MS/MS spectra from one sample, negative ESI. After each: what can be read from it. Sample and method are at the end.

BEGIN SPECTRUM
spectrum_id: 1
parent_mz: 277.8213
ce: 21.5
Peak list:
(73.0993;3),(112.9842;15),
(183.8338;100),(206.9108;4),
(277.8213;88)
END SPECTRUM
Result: Likely inorganic or metal-containing ion. (p = 0.65). Observed at 1864 s.

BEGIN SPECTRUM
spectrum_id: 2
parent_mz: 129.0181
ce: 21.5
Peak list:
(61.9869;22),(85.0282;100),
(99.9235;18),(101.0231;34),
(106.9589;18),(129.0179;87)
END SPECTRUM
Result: Likely inorganic or metal-containing ion. A better scan would help confirm this. (p = 0.78) The spectrum may be mixed. Observed at 1864 s.

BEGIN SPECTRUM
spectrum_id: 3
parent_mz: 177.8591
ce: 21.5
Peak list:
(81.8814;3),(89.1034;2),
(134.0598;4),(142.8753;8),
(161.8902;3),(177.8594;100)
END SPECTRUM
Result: Likely inorganic or metal-containing ion. (p = 0.80). Observed at 1865 s.

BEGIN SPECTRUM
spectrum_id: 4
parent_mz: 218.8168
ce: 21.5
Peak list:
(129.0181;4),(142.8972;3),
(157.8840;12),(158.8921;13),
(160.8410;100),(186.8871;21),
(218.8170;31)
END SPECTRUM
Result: Likely inorganic or metal-containing ion. (p = 0.80). Observed at 1865 s.

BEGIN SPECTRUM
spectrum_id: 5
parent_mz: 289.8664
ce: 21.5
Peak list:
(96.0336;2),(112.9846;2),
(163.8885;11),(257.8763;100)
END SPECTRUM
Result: Likely inorganic or metal-containing ion. A better scan would help confirm this. (p = 0.78). Observed at 1866 s.

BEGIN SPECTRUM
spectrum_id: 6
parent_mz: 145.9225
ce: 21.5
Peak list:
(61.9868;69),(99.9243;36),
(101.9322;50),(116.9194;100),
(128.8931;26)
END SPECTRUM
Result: Likely inorganic or metal-containing ion. (p = 0.80). Observed at 1866 s.

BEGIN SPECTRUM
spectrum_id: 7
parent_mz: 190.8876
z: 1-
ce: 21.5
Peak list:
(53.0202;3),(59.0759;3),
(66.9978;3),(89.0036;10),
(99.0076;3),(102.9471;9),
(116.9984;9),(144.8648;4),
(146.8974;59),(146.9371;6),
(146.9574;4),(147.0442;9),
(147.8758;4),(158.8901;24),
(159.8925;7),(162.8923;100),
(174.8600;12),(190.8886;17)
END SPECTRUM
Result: Likely inorganic or metal-containing ion. (p = 0.80) The spectrum may be mixed. Observed at 1866 s.

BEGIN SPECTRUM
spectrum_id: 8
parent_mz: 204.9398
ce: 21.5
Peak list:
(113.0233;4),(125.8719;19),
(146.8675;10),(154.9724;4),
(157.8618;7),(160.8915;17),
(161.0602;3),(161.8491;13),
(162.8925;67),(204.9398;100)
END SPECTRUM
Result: Likely inorganic or metal-containing ion. (p = 0.80). Observed at 1866 s.

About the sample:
Species: Solanum lycopersicum
Instrument: Thermo Q Exactive Plus Orbitrap
This injection: extract: isopropanol/chloroform/methanol lipid extraction; material: roots; method: C30 reversed phase, negative mode; strain: Moneymaker; treatment: hypoxia (48 h waterlogging); chromatography: Reversed phase; Thermo Accucore C30 (150 x 2.1mm,2.6um)
Title: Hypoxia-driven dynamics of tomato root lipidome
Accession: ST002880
